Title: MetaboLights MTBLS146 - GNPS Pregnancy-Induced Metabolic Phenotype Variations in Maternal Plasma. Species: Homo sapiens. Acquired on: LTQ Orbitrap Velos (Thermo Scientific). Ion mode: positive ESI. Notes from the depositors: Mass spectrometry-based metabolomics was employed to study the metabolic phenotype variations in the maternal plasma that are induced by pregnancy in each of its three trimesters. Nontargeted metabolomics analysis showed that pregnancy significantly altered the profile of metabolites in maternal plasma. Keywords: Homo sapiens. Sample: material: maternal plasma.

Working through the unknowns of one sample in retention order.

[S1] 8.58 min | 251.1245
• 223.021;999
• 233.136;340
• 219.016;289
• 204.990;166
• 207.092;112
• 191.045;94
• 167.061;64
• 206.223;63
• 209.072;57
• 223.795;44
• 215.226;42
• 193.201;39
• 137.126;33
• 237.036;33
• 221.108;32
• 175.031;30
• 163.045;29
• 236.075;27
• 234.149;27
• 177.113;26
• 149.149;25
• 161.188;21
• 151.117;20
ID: Ion formula C12H20NaO4+; adduct and structure open. Another ion of the same compound would help confirm this. Some main peaks are unassigned, so the spectrum may be mixed.

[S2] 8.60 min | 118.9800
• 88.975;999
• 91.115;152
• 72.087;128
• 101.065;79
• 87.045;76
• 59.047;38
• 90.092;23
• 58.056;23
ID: Likely inorganic or metal-containing ion. This scan alone may not settle the call.

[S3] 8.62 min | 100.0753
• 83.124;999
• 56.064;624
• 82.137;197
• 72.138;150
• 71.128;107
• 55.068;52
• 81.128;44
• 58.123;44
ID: Best ion formula, uncertain: C5H10NO+. This scan alone may not settle the call. Some main peaks are unassigned, so the spectrum may be mixed.

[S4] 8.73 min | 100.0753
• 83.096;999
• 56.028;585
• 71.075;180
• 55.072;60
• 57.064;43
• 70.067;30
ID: Best ion formula, uncertain: C5H10NO+. This scan alone may not settle the call. Some main peaks are unassigned, so the spectrum may be mixed.

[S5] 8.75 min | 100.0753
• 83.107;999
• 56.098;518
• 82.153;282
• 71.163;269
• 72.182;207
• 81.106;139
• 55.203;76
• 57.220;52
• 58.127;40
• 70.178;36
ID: Best ion formula, uncertain: C5H10NO+. This scan alone may not settle the call. Some main peaks are unassigned, so the spectrum may be mixed.

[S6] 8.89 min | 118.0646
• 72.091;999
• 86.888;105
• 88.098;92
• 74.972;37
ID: Best ion formula, uncertain: C8H8N+. This scan alone may not settle the call. Some main peaks are unassigned, so the spectrum may be mixed.

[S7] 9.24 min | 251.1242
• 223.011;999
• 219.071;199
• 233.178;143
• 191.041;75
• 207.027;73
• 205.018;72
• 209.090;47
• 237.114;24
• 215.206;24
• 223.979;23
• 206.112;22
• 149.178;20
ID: Best ion formula, uncertain: C12H20NaO4+. Another ion of the same compound would help confirm this. Some main peaks are unassigned, so the spectrum may be mixed.

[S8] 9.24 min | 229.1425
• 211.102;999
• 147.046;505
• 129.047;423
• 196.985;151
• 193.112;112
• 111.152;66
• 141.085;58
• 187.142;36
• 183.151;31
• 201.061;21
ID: Best ion formula, uncertain: C12H21O4+. This scan alone may not settle the call. Some main peaks are unassigned, so the spectrum may be mixed.

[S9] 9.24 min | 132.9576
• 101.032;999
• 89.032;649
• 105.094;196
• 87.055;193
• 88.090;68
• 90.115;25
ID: Likely inorganic or metal-containing ion. This scan alone may not settle the call.

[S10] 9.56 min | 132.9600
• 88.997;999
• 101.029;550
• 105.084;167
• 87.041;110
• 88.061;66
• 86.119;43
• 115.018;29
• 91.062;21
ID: Likely inorganic or metal-containing ion. This scan alone may not settle the call.

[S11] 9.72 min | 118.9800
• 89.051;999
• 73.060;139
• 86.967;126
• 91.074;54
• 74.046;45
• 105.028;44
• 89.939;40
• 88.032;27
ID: Likely inorganic or metal-containing ion. This scan alone may not settle the call.

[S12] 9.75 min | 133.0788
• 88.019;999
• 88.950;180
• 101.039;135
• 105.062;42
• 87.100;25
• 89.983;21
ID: Best ion formula, uncertain: C5H13N2S+. This scan alone may not settle the call. Some main peaks are unassigned, so the spectrum may be mixed.

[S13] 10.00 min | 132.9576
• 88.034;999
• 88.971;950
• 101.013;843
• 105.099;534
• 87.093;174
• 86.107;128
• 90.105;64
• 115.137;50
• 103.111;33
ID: Likely inorganic or metal-containing ion. This scan alone may not settle the call.

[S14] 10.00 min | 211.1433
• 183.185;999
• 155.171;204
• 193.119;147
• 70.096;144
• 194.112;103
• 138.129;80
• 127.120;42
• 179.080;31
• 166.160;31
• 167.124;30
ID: Best ion formula, uncertain: C11H19N2O2+. This scan alone may not settle the call. Some main peaks are unassigned, so the spectrum may be mixed.

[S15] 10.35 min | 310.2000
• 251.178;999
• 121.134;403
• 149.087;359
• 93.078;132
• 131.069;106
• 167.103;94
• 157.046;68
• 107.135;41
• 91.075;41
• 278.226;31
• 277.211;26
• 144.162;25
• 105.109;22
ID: Best ion formula, uncertain: C15H29NNaO4+. Another ion of the same compound would help confirm this. Some main peaks are unassigned, so the spectrum may be mixed.

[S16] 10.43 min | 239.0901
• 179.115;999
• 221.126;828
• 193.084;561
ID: Best ion formula, uncertain: C12H15O5+. This scan alone may not settle the call. Some main peaks are unassigned, so the spectrum may be mixed.

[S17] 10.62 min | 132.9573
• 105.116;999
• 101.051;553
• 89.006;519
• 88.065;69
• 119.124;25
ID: Likely inorganic or metal-containing ion. This scan alone may not settle the call.

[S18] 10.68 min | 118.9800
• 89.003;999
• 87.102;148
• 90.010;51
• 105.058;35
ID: Likely inorganic or metal-containing ion. This scan alone may not settle the call.

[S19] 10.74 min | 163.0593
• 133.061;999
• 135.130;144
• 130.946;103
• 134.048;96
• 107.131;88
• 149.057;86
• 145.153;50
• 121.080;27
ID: Best ion formula, uncertain: C6H11O5+. This scan alone may not settle the call. Some main peaks are unassigned, so the spectrum may be mixed.
